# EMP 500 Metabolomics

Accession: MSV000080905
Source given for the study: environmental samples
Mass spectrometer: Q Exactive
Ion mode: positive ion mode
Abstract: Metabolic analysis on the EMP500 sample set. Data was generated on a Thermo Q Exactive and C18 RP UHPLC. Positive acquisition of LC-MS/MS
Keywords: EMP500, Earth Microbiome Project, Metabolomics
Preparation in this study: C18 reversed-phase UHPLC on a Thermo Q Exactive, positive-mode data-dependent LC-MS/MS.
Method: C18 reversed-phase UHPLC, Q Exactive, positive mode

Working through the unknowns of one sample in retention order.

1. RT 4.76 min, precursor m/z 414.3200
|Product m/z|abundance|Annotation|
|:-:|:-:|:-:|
|271.154|1.00|C14H23O5+|
|209.117|0.12|C12H17O3+|
|165.091|0.52|C10H13O2+|
|147.080|0.08|C10H11O+|
|133.086|0.34||
|121.065|0.75|C8H9O+|
|119.086|0.18|C9H11+|
|95.086|0.09|C7H11+|
|93.070|0.10|C7H9+|
|89.060|0.67||
|85.101|0.39|C6H13+|
|71.086|0.66|C5H11+|
|69.070|0.08|C5H9+|
|57.070|0.28|C4H9+|
Result: [M+NH4]+ of C23H40O5; a weak lead is nonoxynol 4, CCCCCCCCCc1ccc(OCCOCCOCCOCCO)cc1 or something close to it. Estimated probability 0.51.
Structure candidates for C23H40O5 [M+NH4]+, most likely first: CCCCCCC(C)(C)c1ccc(OCCOCCOCCOCCO)cc1 (0.30) | nonoxynol 4, CCCCCCCCCc1ccc(OCCOCCOCCOCCO)cc1 (0.19) | not listed (0.51)

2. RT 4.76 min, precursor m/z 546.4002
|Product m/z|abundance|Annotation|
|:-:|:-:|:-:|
|529.374|0.11|C29H53O8+ loss of NH3|
|403.233|0.14|C20H35O8+|
|291.232|0.27|C19H31O2+|
|247.206|0.22|C17H27O+|
|177.112|0.19||
|165.091|0.22|C10H13O2+|
|147.081|0.11|C10H11O+|
|133.086|0.64||
|121.065|0.32|C8H9O+|
|89.060|1.00||
|87.044|0.10|C4H7O2+|
|85.101|0.25|C6H13+|
|71.086|0.37|C5H11+|
|57.070|0.17|C4H9+|
Result: [M+NH4]+ of C29H52O8; a weak lead is CCCCCCCCCc1ccc(OCCOCCOCCOCCOCCOCCOCCO)cc1 or something close to it. Class: Benzene and substituted derivatives. Estimated probability 0.52.
Structure candidates for C29H52O8 [M+NH4]+, most likely first: CCCCCCCCCc1ccc(OCCOCCOCCOCCOCCOCCOCCO)cc1 (0.22) | CCCCCCC(C)(C)c1ccc(OCCOCCOCCOCCOCCOCCOCCO)cc1 (0.18) | not listed (0.60)

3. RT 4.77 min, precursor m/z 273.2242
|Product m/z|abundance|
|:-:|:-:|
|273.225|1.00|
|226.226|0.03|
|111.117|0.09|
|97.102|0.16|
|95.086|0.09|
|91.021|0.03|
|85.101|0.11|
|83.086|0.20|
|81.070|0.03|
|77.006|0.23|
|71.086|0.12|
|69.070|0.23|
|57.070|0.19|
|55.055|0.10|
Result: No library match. Formula: undetermined. By mass alone: 111.117 C8H15+, 97.102 C7H13+, 85.101 C6H13+, 83.086 C6H11+, 71.086 C5H11+, 69.070 C5H9+, 57.070 C4H9+, 55.055 C4H7+.

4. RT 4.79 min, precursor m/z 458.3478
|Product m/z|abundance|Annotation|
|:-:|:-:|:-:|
|441.322|0.21|C25H45O6+ loss of NH3|
|315.180|0.94|C16H27O6+|
|291.231|0.20||
|247.206|0.17|C17H27O+|
|209.118|0.21|C12H17O3+|
|177.112|0.12||
|165.091|0.53|C10H13O2+|
|147.081|0.11|C10H11O+|
|133.086|0.70||
|121.065|0.77|C8H9O+|
|89.060|1.00||
|85.101|0.30|C6H13+|
|71.086|0.48|C5H11+|
|57.070|0.22|C4H9+|
Result: [M+NH4]+ of C25H44O6; a weak lead is CCCCCCCCCc1ccc(OCCOCCOCCOCCOCCO)cc1 or something close to it. Class: Benzene and substituted derivatives. Estimated probability 0.51.
Structure candidates for C25H44O6 [M+NH4]+, most likely first: CCCCCCC(C)(C)c1ccc(OCCOCCOCCOCCOCCO)cc1 (0.28) | CCCCCCCCCc1ccc(OCCOCCOCCOCCOCCO)cc1 (0.14) | not listed (0.58)

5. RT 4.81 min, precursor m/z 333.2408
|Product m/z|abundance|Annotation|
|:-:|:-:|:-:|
|333.241|1.00|precursor|
|315.232|0.06|C21H31O2+ loss of H2O|
|251.201|0.08|C16H27O2+ loss of C5H6O|
|240.269|0.13||
|123.081|0.05|C8H11O+|
|109.101|0.08|C8H13+|
|95.086|0.13|C7H11+|
|91.054|0.29|C7H7+|
|83.086|0.13|C6H11+|
|81.070|0.12|C6H9+|
|69.070|0.13|C5H9+|
|67.055|0.05|C5H7+|
|58.066|0.12||
|57.070|0.08|C4H9+|
Result: Ion formula C21H33O3+; adduct and structure open. A better scan would help confirm this. Estimated probability 0.90.

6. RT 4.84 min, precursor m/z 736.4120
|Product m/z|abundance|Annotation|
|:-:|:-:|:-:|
|287.149|0.03||
|201.112|0.05|C10H17O4+|
|183.102|0.21|C10H15O3+|
|169.086|0.15|C9H13O3+|
|115.075|0.14|C6H11O2+|
|101.060|0.26|C5H9O2+|
|89.060|0.04||
|83.049|1.00|C5H7O+|
|69.034|0.12|C4H5O+|
|55.055|0.08|C4H7+|
Result: Tentative composition C35H62NO15+. Estimated probability 0.66.

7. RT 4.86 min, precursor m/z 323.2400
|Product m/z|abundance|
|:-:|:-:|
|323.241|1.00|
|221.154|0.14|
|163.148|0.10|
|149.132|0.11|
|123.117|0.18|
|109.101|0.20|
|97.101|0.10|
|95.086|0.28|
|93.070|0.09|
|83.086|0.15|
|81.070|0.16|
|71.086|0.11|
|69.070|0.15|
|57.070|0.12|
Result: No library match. Formula: undetermined. By mass alone: 163.148 C12H19+, 149.132 C11H17+, 123.117 C9H15+, 109.101 C8H13+, 97.101 C7H13+, 95.086 C7H11+, 93.070 C7H9+, 83.086 C6H11+, 81.070 C6H9+, 71.086 C5H11+, 69.070 C5H9+, 57.070 C4H9+.

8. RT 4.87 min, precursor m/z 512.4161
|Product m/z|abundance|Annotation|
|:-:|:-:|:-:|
|447.345|0.10||
|386.180|0.13||
|385.180|0.30||
|327.203|0.26|C14H31O8+|
|133.086|0.41|C6H13O3+|
|121.101|0.10|C9H13+|
|109.101|0.11|C8H13+|
|107.085|0.13|C8H11+|
|101.071|0.29||
|95.086|0.32|C7H11+|
|89.060|1.00|C4H9O2+|
|85.101|0.10|C6H13+|
|59.061|0.13||
|57.070|0.32|C4H9+|
Result: Tentative composition C26H58NO8+. Estimated probability 0.51.
Structure candidates for C26H54O8 [M+NH4]+, most likely first: Dodecylheptaglycol, CCCCCCCCCCCCOCCOCCOCCOCCOCCOCCOCCO (0.34) | not listed (0.66)

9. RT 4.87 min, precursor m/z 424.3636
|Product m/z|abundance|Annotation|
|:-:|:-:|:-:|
|239.149|0.74|C10H23O6+|
|195.123|0.07|C8H19O5+|
|177.113|0.10||
|151.097|0.05|C6H15O4+|
|133.086|0.67||
|121.101|0.06|C9H13+|
|109.101|0.08|C8H13+|
|101.071|0.07||
|95.086|0.14|C7H11+|
|89.060|1.00||
|81.070|0.09|C6H9+|
|71.086|0.07|C5H11+|
|70.066|0.07||
|69.070|0.10|C5H9+|
Result: Likely Laureth-5, CCCCCCCCCCCCOCCOCCOCCOCCOCCO or a close isomer (C22H46O6, [M+NH4]+). Class: Organooxygen compounds. Estimated probability 0.75.
Structure candidates for C22H46O6 [M+NH4]+, most likely first: Laureth-5, CCCCCCCCCCCCOCCOCCOCCOCCOCCO (0.19) | CCCCCCCCCCC(C)OCCOCCOCCOCCOCCO (0.08) | CCCCCCCCCC(CC)OCCOCCOCCOCCOCCO (0.05) | not listed (0.68)

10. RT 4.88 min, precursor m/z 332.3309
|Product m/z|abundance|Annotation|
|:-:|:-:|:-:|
|332.331|1.00|precursor|
|241.273|0.02||
|240.269|0.26|C16H34N+ loss of C7H8|
|95.085|0.01||
|92.058|0.01||
|91.054|0.50|C7H7+|
|81.070|0.02||
|71.086|0.02||
|58.066|0.20|C3H8N+|
|57.070|0.02||
Result: Likely Benzyl-dimethyl-tetradecylammonium, CCCCCCCCCCCCCC[N+](C)(C)Cc1ccccc1 or a close isomer (C23H42N, [M]+). Class: Benzene and substituted derivatives. Estimated probability 0.86.
Structure candidates for C23H42N [M]+, most likely first: Benzyl-dimethyl-tetradecylammonium, CCCCCCCCCCCCCC[N+](C)(C)Cc1ccccc1 (0.86) | not listed (0.14)

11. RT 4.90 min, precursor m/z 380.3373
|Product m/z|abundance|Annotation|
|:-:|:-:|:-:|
|195.123|1.00|C8H19O5+|
|177.112|0.09||
|151.096|0.09|C6H15O4+|
|133.086|0.41||
|121.102|0.04||
|109.102|0.10|C8H13+|
|107.070|0.04|C4H11O3+|
|95.086|0.08|C7H11+|
|89.060|0.85||
|81.070|0.04|C6H9+|
|80.948|0.10||
|71.086|0.14|C5H11+|
|69.070|0.10|C5H9+|
|57.070|0.17|C4H9+|
Result: [M+NH4]+ of C20H42O5; a weak lead is 3,6,9,12-Tetraoxatetracosan-1-ol, CCCCCCCCCCCCOCCOCCOCCOCCO or something close to it. Class: Organooxygen compounds. Estimated probability 0.54.
Structure candidates for C20H42O5 [M+NH4]+, most likely first: 3,6,9,12-Tetraoxatetracosan-1-ol, CCCCCCCCCCCCOCCOCCOCCOCCO (0.54) | not listed (0.46)

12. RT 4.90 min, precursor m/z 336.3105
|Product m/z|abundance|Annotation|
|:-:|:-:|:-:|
|319.300|0.04||
|195.138|0.03||
|151.097|1.00|C6H15O4+|
|133.086|0.14||
|123.117|0.03||
|109.101|0.07|C8H13+|
|107.070|0.05|C4H11O3+|
|95.086|0.06|C7H11+|
|89.060|0.86||
|83.086|0.03||
|81.070|0.05|C6H9+|
|71.086|0.04|C5H11+|
|69.070|0.04||
|57.070|0.05|C4H9+|
Result: [M+NH4]+ of C18H38O4; a weak lead is Triethylene Glycol Monododecyl Ether, CCCCCCCCCCCCOCCOCCOCCO or something close to it. Class: Organooxygen compounds. Estimated probability 0.51.
Structure candidates for C18H38O4 [M+NH4]+, most likely first: Triethylene Glycol Monododecyl Ether, CCCCCCCCCCCCOCCOCCOCCO (0.51) | not listed (0.49)

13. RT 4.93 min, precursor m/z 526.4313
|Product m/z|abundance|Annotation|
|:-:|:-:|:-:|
|509.404|0.06|C27H57O8+ loss of NH3|
|327.201|0.22|C14H31O8+|
|177.113|0.20||
|133.086|0.70||
|111.117|0.05|C8H15+|
|109.101|0.03||
|89.060|1.00||
|87.044|0.05|C4H7O2+|
|85.101|0.23|C6H13+|
|81.070|0.04|C6H9+|
|71.086|0.42|C5H11+|
|69.070|0.05|C5H9+|
|59.050|0.03||
|57.070|0.36|C4H9+|
Result: [M+NH4]+ of C27H56O8; a weak lead is CCCCCCCCCCCCCOCCOCCOCCOCCOCCOCCOCCO or something close to it. Class: Organooxygen compounds. Estimated probability 0.69.
Structure candidates for C27H56O8 [M+NH4]+, most likely first: CCCCCCCCCCCCCOCCOCCOCCOCCOCCOCCOCCO (0.69) | CC(C)CCCCCCCCCCOCCOCCOCCOCCOCCOCCOCCO (0.04) | not listed (0.27)

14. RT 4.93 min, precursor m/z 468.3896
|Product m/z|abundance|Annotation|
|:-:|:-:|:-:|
|451.365|0.13|C24H51O7+ loss of NH3|
|447.348|0.03||
|283.175|0.12|C12H27O7+|
|257.247|0.06|C16H33O2+|
|177.112|0.16||
|133.086|0.48||
|107.070|0.04||
|101.071|0.03||
|97.101|0.03||
|89.060|1.00||
|85.101|0.17|C6H13+|
|73.065|0.05|C4H9O+|
|71.086|0.23|C5H11+|
|57.070|0.27|C4H9+|
Result: [M+NH4]+ of C24H50O7; a weak lead is Hexaethylene glycol monododecyl ether, CCCCCCCCCCCCOCCOCCOCCOCCOCCOCCO or something close to it. Class: Organooxygen compounds. Estimated probability 0.57.
Structure candidates for C24H50O7 [M+NH4]+, most likely first: Hexaethylene glycol monododecyl ether, CCCCCCCCCCCCOCCOCCOCCOCCOCCOCCO (0.57) | not listed (0.43)

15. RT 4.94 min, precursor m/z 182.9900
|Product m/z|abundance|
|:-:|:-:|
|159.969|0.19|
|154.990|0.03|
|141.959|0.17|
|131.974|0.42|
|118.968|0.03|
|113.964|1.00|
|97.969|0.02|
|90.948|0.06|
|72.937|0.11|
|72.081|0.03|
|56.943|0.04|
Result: Reads as inorganic or metal-containing ion. Estimated probability 0.80.

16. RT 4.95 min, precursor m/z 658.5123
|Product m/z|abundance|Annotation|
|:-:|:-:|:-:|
|459.281|0.04||
|447.348|0.05||
|221.139|0.04|C10H21O5+|
|177.112|0.19|C8H17O4+|
|133.086|0.62|C6H13O3+|
|131.071|0.04||
|117.091|0.07|C6H13O2+|
|89.060|1.00|C4H9O2+|
|87.044|0.10|C4H7O2+|
|85.101|0.19|C6H13+|
|73.065|0.06|C4H9O+|
|73.029|0.14|C3H5O2+|
|71.086|0.33|C5H11+|
|57.070|0.27|C4H9+|
Result: [M+NH4]+ of C33H68O11; a weak lead is C13-Alcohol-10-ethoxylate, CCCCCCCCCCCCCOCCOCCOCCOCCOCCOCCOCCOCCOCCOCCO or something close to it. Class: Organooxygen compounds. Estimated probability 0.53.
Structure candidates for C33H68O11 [M+NH4]+, most likely first: C13-Alcohol-10-ethoxylate, CCCCCCCCCCCCCOCCOCCOCCOCCOCCOCCOCCOCCOCCOCCO (0.38) | CC(C)CCCCCCCCCCOCCOCCOCCOCCOCCOCCOCCOCCOCCOCCO (0.04) | not listed (0.58)

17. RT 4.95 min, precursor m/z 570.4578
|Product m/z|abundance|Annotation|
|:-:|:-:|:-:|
|553.430|0.04||
|447.347|0.04||
|371.228|0.14|C16H35O9+|
|221.139|0.04||
|177.112|0.20|C8H17O4+|
|133.086|0.61|C6H13O3+|
|99.117|0.03||
|89.060|1.00|C4H9O2+|
|87.044|0.04||
|85.101|0.18|C6H13+|
|73.065|0.03||
|71.086|0.26|C5H11+|
|69.070|0.03||
|57.070|0.27|C4H9+|
Result: [M+NH4]+ of C29H60O9; a weak lead is CCCCCCCCCCCCCOCCOCCOCCOCCOCCOCCOCCOCCO or something close to it. Class: Organooxygen compounds. Estimated probability 0.52.
Structure candidates for C29H60O9 [M+NH4]+, most likely first: CCCCCCCCCCCCCOCCOCCOCCOCCOCCOCCOCCOCCO (0.41) | CC(C)CCCCCCCCCCOCCOCCOCCOCCOCCOCCOCCOCCO (0.10) | not listed (0.49)

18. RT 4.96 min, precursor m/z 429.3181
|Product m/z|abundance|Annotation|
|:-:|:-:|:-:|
|429.320|1.00|precursor|
|411.326|0.09||
|271.155|0.14|C14H23O5+|
|165.091|0.09|C10H13O2+|
|135.117|0.07|C10H15+|
|121.065|0.09|C8H9O+|
|109.101|0.10|C8H13+|
|107.086|0.08|C8H11+|
|95.086|0.16|C7H11+|
|89.060|0.12||
|83.086|0.09|C6H11+|
|81.070|0.10|C6H9+|
|69.070|0.14|C5H9+|
|57.070|0.09|C4H9+|
Result: Tentative composition C24H45O6+. A better scan would help confirm this. Estimated probability 0.63.
Structure candidates for C24H44O6 [M+H]+, most likely first: Sorbitan monooleate, CCCCCCCCC=CCCCCCCCC(=O)OCC(O)C1OCC(O)C1O (0.34) | CCCCCCCCC=CCCCCCCCC(=O)OC(CO)C1OCC(O)C1O (0.03) | not listed (0.63)

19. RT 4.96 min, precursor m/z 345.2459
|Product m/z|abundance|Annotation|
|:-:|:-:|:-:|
|313.219|0.44|C18H33O2S+ loss of CH4O|
|305.208|0.65||
|295.208|1.00|C18H31OS+ loss of CH6O2|
|129.073|0.37|C7H13S+|
|121.101|0.16|C9H13+|
|109.101|0.36|C8H13+|
|95.086|0.62|C7H11+|
|93.070|0.16|C7H9+|
|87.026|0.79|C4H7S+|
|83.086|0.26|C6H11+|
|81.070|0.73|C6H9+|
|69.070|0.31|C5H9+|
|67.055|0.42|C5H7+|
|57.070|0.17|C4H9+|
Result: Likely formula C19H36O3S ([M+H]+, ion C19H37O3S+). Estimated probability 0.82.

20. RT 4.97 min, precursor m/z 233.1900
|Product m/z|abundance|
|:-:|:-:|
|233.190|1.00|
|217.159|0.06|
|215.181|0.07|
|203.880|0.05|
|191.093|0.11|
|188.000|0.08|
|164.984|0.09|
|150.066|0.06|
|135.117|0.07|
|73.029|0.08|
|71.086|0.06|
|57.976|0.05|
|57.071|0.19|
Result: Tentative composition C16H25O+.

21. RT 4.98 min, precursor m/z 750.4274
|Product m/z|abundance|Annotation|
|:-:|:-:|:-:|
|215.128|0.05|C11H19O4+|
|201.113|0.05|C10H17O4+|
|183.101|0.27|C10H15O3+|
|115.076|0.14|C6H11O2+|
|101.060|0.28|C5H9O2+|
|84.053|0.02||
|83.049|1.00|C5H7O+|
|55.055|0.09|C4H7+|
Result: Tentative composition C36H64NO15+. Another ion of the same compound would help confirm this. Estimated probability 0.73.

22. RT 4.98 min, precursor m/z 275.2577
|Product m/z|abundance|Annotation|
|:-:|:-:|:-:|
|107.070|0.70|C4H11O3+|
|106.087|0.04||
|102.091|0.06||
|95.085|0.04||
|93.070|0.03||
|93.037|0.05||
|89.060|0.99||
|88.076|0.06||
|85.101|0.47|C6H13+|
|80.948|0.04||
|72.976|0.03||
|71.086|0.75|C5H11+|
|59.050|0.04|C3H7O+|
|57.070|1.00|C4H9+|
Result: Likely 2-(2-dodecoxyethoxy)ethanol, CCCCCCCCCCCCOCCOCCO or a close isomer (C16H34O3, [M+H]+). Class: Organooxygen compounds. Estimated probability 0.77.
Structure candidates for C16H34O3 [M+H]+, most likely first: 2-(2-dodecoxyethoxy)ethanol, CCCCCCCCCCCCOCCOCCO (0.77) | not listed (0.23)

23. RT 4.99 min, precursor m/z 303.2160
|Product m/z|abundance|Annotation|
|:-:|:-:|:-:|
|145.086|0.24|C7H13O3+|
|89.023|1.00|C3H5O3+|
|71.013|0.16|C3H3O2+|
|57.070|0.10|C4H9+|
Result: Tentatively dibutyl 2-butoxybutanedioate, CCCCOC(=O)CC(OCCCC)C(=O)OCCCC (C16H30O5, [M+H]+). Estimated probability 0.60.
Structure candidates for C16H30O5 [M+H]+, most likely first: dibutyl 2-butoxybutanedioate, CCCCOC(=O)CC(OCCCC)C(=O)OCCCC (0.60) | bis(2-methylpropyl) 2-(2-methylpropoxy)butanedioate, CC(C)COC(=O)CC(OCC(C)C)C(=O)OCC(C)C (0.09) | not listed (0.31)

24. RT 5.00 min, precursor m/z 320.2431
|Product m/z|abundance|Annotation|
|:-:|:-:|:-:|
|145.086|0.49|C7H13O3+|
|109.101|0.03||
|95.086|0.03||
|89.023|1.00|C3H5O3+|
|81.070|0.03||
|71.013|0.11|C3H3O2+|
|57.070|0.10|C4H9+|
Result: Tentatively dibutyl 2-butoxybutanedioate, CCCCOC(=O)CC(OCCCC)C(=O)OCCCC (C16H30O5, [M+NH4]+). Estimated probability 0.54.
Structure candidates for C16H30O5 [M+NH4]+, most likely first: dibutyl 2-butoxybutanedioate, CCCCOC(=O)CC(OCCCC)C(=O)OCCCC (0.54) | bis(2-methylpropyl) 2-(2-methylpropoxy)butanedioate, CC(C)COC(=O)CC(OCC(C)C)C(=O)OCC(C)C (0.15) | bis(2-methylpropyl) 2-butoxybutanedioate, CCCCOC(CC(=O)OCC(C)C)C(=O)OCC(C)C (0.04) | not listed (0.27)

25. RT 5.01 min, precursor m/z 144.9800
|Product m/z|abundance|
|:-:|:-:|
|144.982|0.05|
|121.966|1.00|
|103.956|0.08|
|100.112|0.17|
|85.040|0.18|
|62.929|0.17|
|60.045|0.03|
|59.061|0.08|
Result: Reads as inorganic or metal-containing ion. A better scan would help confirm this. Estimated probability 0.72.

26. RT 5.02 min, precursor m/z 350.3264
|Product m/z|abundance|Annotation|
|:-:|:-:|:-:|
|151.097|1.00|C6H15O4+|
|133.086|0.16||
|121.101|0.04|C9H13+|
|109.101|0.04|C8H13+|
|107.086|0.03||
|107.070|0.05|C4H11O3+|
|97.102|0.02||
|95.086|0.06|C7H11+|
|89.060|0.86||
|85.101|0.26|C6H13+|
|81.070|0.06|C6H9+|
|71.086|0.38|C5H11+|
|69.070|0.03||
|57.070|0.37|C4H9+|
Result: [M+NH4]+ of C19H40O4; a weak lead is 2-[2-(2-tridecoxyethoxy)ethoxy]ethanol, CCCCCCCCCCCCCOCCOCCOCCO or something close to it. Class: Organooxygen compounds. Estimated probability 0.58.
Structure candidates for C19H40O4 [M+NH4]+, most likely first: 2-[2-(2-tridecoxyethoxy)ethoxy]ethanol, CCCCCCCCCCCCCOCCOCCOCCO (0.58) | 2-[2-[2-(11-methyldodecoxy)ethoxy]ethoxy]ethanol, CC(C)CCCCCCCCCCOCCOCCOCCO (0.07) | not listed (0.35)

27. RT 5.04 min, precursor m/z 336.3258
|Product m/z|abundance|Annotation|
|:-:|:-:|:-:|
|319.300|0.63|C22H39O+ loss of NH3|
|301.288|0.40|C22H37+ loss of H2O + NH3|
|135.117|0.33|C10H15+|
|123.117|0.50|C9H15+|
|121.101|0.36|C9H13+|
|109.101|0.68|C8H13+|
|97.101|0.62|C7H13+|
|95.086|1.00|C7H11+|
|83.086|0.77|C6H11+|
|81.070|0.96|C6H9+|
|71.086|0.29|C5H11+|
|69.070|0.73|C5H9+|
|67.055|0.52|C5H7+|
|57.070|0.33|C4H9+|
Result: Tentatively the lipid FA 22:2 amide (C22H41NO, [M+H]+). Estimated probability 0.61.

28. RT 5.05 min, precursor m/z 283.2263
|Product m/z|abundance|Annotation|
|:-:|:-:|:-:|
|251.201|0.49|C16H27O2+ loss of CH4O|
|205.195|0.23|C15H25+ loss of C2H6O3|
|141.091|1.00|C8H13O2+|
|135.117|0.30|C10H15+|
|127.112|0.22|C8H15O+|
|123.117|0.19|C9H15+|
|121.101|0.30|C9H13+|
|109.101|0.48|C8H13+|
|99.081|0.31|C6H11O+|
|95.086|0.81|C7H11+|
|93.070|0.20|C7H9+|
|81.070|0.68|C6H9+|
|71.086|0.41|C5H11+|
|67.055|0.36|C5H7+|
Result: Tentatively the lipid FA 16:2;O methyl ester (C17H30O3, [M+H]+). Estimated probability 0.51.

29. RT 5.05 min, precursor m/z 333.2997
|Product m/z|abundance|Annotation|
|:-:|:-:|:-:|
|273.222|0.05||
|241.272|0.10||
|240.269|0.25||
|151.097|0.52|C6H15O4+|
|133.086|0.14||
|109.101|0.04|C8H13+|
|91.054|0.56|C7H7+|
|89.060|1.00||
|85.101|0.24|C6H13+|
|83.086|0.11|C6H11+|
|71.086|0.46|C5H11+|
|69.070|0.11|C5H9+|
|58.066|0.23||
|57.070|0.52|C4H9+|
Result: [M+H]+ of C19H40O4; a weak lead is 2-[2-(2-tridecoxyethoxy)ethoxy]ethanol, CCCCCCCCCCCCCOCCOCCOCCO or something close to it. Class: Organooxygen compounds. Estimated probability 0.55.
Structure candidates for C19H40O4 [M+H]+, most likely first: 2-[2-(2-tridecoxyethoxy)ethoxy]ethanol, CCCCCCCCCCCCCOCCOCCOCCO (0.55) | 2-[2-[2-(11-methyldodecoxy)ethoxy]ethoxy]ethanol, CC(C)CCCCCCCCCCOCCOCCOCCO (0.06) | not listed (0.39)
